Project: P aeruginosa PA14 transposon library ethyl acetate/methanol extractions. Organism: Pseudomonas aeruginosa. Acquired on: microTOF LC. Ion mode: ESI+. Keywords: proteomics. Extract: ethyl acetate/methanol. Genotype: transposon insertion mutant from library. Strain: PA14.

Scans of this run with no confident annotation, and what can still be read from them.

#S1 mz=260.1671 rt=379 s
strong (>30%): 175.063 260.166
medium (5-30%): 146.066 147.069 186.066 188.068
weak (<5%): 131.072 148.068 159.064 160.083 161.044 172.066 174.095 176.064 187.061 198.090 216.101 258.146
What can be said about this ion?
Tentatively 2-heptyl-3-hydroxy-4(1H)-Quinolone, CCCCCCCc1nc2ccccc2c(O)c1O (C16H21NO2, [M+H]+). Estimated probability 0.53.
Ranked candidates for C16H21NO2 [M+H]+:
- 0.53 2-heptyl-3-hydroxy-4(1H)-Quinolone, CCCCCCCc1nc2ccccc2c(O)c1O
- 0.47 not listed

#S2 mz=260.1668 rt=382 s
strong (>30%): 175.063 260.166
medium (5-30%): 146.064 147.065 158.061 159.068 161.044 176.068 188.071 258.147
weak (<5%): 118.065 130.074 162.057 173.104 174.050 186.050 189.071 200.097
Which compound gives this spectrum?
Probably not a sample metabolite as such: calcium adduct ion, CaC15H26N+. Estimated probability 0.53.

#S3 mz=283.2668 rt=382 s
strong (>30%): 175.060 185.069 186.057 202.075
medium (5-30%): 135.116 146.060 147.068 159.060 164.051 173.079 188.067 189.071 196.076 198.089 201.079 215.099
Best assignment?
Best ion formula, uncertain: C18H35O2+. A better scan would help confirm this. Much of the strong signal is not assigned to this ion.

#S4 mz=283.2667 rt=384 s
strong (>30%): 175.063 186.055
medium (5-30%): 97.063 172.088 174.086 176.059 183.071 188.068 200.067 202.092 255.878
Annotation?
Best ion formula, uncertain: C18H35O2+. A better scan would help confirm this. Much of the strong signal is not assigned to this ion.

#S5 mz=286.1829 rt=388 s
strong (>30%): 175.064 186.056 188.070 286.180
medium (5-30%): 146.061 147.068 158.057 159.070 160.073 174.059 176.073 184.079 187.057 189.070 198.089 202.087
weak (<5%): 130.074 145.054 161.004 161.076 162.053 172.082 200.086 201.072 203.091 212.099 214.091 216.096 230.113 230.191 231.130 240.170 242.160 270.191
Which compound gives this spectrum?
Probably not a sample metabolite as such: calcium adduct ion, CaC15H29NNa+. Estimated probability 0.79.

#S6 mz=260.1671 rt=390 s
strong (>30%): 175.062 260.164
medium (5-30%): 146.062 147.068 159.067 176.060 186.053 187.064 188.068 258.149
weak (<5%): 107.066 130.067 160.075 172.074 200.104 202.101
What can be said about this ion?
Main product ions: 188.068 C11H10NO2+, 160.075 C10H10NO+, 146.062 C9H8NO+, 130.067 C9H8N+. Tentatively 2-heptyl-3-hydroxy-4(1H)-Quinolone, CCCCCCCc1nc2ccccc2c(O)c1O (C16H21NO2, [M+H]+). Estimated probability 0.51.
Ranked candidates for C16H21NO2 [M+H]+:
- 0.51 2-heptyl-3-hydroxy-4(1H)-Quinolone, CCCCCCCc1nc2ccccc2c(O)c1O
- 0.49 not listed

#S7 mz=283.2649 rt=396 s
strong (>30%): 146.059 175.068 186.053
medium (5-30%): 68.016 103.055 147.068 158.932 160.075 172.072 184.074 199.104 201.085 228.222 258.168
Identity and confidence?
Best ion formula, uncertain: C18H35O2+. A better scan would help confirm this. Much of the strong signal is not assigned to this ion.

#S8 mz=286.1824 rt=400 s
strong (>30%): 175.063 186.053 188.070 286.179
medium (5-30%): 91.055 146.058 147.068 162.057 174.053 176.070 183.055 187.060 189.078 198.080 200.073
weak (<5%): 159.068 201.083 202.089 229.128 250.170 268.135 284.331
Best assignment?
Probably not a sample metabolite as such: calcium adduct ion, CaC15H29NNa+. Estimated probability 0.79.
